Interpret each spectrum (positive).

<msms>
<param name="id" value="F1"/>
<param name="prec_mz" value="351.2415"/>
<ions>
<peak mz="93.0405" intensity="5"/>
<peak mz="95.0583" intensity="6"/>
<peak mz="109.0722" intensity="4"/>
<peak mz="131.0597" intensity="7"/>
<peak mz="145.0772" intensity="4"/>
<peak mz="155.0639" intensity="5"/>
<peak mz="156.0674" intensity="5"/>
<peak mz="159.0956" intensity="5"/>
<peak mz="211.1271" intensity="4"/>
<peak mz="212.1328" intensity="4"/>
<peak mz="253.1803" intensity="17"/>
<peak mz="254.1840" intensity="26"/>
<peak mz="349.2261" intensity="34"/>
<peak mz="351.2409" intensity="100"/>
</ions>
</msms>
Tentative composition C21H32N2NaO+. Another ion of the same compound would help confirm this. It comes off at 5.3 min.

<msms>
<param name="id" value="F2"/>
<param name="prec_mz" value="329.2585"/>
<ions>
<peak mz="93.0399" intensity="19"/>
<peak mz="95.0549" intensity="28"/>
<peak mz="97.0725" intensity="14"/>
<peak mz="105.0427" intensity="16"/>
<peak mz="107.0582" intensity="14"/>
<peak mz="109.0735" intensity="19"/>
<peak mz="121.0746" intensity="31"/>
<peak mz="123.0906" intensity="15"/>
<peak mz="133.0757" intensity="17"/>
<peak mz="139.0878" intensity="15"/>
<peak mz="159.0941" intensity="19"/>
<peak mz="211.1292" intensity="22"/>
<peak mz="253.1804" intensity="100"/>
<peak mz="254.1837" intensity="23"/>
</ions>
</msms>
Tentative composition C21H33N2O+. Much of the strong signal is not assigned to this ion. It comes off at 5.3 min.

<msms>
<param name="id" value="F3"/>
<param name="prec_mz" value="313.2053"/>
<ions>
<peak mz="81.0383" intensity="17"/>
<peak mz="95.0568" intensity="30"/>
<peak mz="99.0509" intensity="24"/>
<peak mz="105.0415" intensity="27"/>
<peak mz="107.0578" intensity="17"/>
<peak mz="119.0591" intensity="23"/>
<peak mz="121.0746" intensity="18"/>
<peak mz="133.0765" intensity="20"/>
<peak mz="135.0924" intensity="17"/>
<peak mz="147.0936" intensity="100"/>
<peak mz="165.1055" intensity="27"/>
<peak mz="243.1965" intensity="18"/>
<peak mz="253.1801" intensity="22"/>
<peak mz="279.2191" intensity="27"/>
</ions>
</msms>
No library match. No formula scored well. It comes off at 5.3 min.

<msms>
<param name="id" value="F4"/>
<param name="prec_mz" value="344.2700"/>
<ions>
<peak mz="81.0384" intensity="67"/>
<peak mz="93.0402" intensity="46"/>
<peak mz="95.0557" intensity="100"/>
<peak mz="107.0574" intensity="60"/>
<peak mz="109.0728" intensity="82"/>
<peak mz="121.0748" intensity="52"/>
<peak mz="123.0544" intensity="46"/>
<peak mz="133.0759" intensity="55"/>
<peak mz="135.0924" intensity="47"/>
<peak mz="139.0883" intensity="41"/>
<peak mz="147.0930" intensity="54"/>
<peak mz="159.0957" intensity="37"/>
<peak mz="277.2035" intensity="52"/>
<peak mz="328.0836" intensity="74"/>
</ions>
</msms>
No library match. No formula scored well. Fragments with one fitting formula: 133.0759 C8H9N2+. It comes off at 5.3 min.

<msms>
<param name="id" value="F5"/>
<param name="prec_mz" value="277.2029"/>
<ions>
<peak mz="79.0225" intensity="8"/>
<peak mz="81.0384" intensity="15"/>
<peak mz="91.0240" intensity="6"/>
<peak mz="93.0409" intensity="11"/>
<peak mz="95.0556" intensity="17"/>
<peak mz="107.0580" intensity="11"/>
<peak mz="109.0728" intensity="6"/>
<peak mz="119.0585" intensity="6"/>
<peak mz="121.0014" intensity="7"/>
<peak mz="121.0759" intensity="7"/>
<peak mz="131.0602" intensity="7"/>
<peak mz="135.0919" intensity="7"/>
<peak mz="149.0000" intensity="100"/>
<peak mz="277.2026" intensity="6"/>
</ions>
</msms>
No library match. No formula scored well. Fragments with one fitting formula: 135.0919 C8H11N2+, 131.0602 C8H7N2+, 121.0759 C7H9N2+. It comes off at 5.3 min.

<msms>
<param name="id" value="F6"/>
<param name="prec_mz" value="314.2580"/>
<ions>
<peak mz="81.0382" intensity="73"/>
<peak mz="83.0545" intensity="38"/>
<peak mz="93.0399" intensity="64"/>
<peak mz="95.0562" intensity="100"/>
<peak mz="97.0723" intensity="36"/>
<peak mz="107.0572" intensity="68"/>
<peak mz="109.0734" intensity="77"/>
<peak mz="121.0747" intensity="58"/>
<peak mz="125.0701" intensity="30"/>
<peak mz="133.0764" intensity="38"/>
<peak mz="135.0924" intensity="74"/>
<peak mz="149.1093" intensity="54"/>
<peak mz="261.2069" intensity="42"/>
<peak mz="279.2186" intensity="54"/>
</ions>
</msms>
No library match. No formula scored well. Fragments with one fitting formula: 133.0764 C8H9N2+. It comes off at 5.4 min.

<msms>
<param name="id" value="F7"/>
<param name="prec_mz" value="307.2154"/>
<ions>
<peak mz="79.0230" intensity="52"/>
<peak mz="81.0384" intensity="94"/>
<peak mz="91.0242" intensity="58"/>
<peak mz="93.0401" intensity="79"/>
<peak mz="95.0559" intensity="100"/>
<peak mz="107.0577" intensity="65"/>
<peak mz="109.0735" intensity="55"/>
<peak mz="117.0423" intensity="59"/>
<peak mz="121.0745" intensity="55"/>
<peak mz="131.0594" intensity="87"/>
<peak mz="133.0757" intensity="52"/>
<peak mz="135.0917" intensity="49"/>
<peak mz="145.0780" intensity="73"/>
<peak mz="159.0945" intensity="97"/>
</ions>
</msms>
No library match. No formula scored well. Fragments with one fitting formula: 135.0917 C8H11N2+, 133.0757 C8H9N2+. It comes off at 5.4 min.

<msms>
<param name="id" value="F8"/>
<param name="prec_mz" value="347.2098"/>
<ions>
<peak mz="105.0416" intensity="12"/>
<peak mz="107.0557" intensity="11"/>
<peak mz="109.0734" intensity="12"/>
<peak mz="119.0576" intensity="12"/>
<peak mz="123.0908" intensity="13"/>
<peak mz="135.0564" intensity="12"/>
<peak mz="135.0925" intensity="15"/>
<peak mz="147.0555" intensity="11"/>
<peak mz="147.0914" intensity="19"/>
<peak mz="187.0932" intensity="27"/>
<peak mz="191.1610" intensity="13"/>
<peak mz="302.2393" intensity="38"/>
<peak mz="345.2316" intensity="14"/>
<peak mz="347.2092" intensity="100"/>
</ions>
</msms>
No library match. No formula scored well. Fragments with one fitting formula: 147.0914 C9H11N2+, 123.0908 C7H11N2+. It comes off at 5.4 min.

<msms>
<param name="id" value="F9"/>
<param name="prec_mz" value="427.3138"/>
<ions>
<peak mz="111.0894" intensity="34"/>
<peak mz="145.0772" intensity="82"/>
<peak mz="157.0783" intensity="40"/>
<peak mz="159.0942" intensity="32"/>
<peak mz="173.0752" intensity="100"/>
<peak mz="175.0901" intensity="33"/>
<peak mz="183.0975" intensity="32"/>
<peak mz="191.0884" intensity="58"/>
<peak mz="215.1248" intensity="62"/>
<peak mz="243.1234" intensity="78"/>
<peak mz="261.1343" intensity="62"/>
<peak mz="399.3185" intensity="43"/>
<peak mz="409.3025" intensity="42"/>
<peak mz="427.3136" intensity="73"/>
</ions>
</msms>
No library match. No formula scored well. Neutral losses: H2O to 409.3025, CO to 399.3185. It comes off at 5.4 min.

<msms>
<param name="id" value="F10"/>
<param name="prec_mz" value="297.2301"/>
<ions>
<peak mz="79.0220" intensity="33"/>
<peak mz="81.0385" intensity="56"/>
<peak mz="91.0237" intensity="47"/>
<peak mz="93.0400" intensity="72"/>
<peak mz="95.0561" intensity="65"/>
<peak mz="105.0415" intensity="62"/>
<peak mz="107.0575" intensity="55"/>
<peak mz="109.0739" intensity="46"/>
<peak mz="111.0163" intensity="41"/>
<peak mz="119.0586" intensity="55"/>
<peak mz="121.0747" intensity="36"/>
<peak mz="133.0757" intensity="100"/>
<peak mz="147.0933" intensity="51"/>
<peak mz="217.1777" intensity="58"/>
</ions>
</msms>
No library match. No formula scored well. Fragments with one fitting formula: 133.0757 C8H9N2+. It comes off at 5.4 min.

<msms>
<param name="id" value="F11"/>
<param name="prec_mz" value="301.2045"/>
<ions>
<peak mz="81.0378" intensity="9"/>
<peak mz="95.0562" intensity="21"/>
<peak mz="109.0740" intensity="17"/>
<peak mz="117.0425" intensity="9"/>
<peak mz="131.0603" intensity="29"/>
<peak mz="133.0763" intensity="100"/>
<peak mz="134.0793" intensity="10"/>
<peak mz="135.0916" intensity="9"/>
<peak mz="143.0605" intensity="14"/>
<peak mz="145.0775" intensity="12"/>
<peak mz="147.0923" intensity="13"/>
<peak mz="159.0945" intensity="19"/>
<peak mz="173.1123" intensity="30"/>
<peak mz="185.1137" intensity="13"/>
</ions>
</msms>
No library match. No formula scored well. Fragments with one fitting formula: 133.0763 C8H9N2+. It comes off at 5.5 min.

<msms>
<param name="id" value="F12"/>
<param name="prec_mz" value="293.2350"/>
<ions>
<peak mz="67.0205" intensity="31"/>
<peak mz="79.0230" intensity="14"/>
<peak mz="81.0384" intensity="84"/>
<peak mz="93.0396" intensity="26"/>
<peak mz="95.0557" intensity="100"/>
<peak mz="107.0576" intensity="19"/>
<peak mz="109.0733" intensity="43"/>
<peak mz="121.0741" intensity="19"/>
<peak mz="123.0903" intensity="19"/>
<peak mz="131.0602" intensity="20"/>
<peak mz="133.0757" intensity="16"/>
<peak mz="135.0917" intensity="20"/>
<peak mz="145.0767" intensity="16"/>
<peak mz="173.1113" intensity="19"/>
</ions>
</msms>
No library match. No formula scored well. Fragments with one fitting formula: 135.0917 C8H11N2+, 133.0757 C8H9N2+. It comes off at 5.6 min.

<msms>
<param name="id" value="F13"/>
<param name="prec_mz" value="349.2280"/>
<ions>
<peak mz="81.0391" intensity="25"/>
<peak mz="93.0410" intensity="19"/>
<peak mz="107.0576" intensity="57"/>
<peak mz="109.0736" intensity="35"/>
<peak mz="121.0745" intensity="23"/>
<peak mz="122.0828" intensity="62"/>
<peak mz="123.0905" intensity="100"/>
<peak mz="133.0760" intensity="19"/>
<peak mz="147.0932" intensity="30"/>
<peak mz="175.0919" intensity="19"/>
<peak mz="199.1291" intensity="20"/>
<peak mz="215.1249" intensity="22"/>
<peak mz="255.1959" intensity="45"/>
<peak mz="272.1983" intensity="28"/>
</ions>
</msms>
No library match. No formula scored well. Fragments with one fitting formula: 133.0760 C8H9N2+. It comes off at 5.6 min.

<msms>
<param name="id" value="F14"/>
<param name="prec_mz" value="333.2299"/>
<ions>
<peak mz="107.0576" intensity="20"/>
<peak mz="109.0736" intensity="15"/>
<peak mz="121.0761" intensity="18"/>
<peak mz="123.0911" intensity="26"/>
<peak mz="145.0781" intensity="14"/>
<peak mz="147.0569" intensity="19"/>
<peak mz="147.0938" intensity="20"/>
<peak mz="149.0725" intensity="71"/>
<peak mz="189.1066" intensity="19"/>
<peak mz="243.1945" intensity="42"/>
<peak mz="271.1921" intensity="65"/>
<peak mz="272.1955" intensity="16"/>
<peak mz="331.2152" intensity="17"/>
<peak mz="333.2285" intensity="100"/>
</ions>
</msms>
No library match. No formula scored well. Fragments with one fitting formula: 123.0911 C7H11N2+, 121.0761 C7H9N2+. It comes off at 5.7 min.

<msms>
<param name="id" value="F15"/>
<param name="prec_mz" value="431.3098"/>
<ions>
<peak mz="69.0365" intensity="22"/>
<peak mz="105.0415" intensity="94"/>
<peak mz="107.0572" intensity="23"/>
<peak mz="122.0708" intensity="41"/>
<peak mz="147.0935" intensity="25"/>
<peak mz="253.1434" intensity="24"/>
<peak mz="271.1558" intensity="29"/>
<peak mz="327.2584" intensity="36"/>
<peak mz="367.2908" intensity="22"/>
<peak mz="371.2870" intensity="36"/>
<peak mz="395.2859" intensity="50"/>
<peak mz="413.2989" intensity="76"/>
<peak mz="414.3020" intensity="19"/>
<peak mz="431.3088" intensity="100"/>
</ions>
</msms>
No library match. No formula scored well. Neutral losses: H2O to 413.2989, C2H4O2 to 371.2870. Fragments with one fitting formula: 122.0708 C6H8N3+. It comes off at 5.7 min.

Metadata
Organism or sample type: Agaricus buckmacadooi
Instrument: impact HD
Study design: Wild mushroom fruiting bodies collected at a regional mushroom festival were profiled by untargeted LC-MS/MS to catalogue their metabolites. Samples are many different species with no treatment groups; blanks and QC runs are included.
Extract: methanol
Setting: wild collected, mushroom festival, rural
Material: mushroom fruiting body tissue
Title: Mount Pisgah Mushrooms 2019 Samples
